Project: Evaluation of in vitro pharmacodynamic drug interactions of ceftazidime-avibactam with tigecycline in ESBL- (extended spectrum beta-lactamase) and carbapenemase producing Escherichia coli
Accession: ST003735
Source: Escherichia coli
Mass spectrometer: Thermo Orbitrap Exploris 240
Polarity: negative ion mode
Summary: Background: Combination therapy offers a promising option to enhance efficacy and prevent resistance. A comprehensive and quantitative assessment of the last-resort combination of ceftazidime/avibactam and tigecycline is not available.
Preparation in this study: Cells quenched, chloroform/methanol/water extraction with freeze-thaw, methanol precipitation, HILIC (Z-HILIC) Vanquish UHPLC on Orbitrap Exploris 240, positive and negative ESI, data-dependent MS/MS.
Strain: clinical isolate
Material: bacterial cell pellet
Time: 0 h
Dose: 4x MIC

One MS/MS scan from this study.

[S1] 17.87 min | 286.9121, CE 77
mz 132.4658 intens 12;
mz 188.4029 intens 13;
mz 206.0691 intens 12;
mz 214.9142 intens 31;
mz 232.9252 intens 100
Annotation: Reads as inorganic or metal-containing ion. This scan alone may not settle the call.
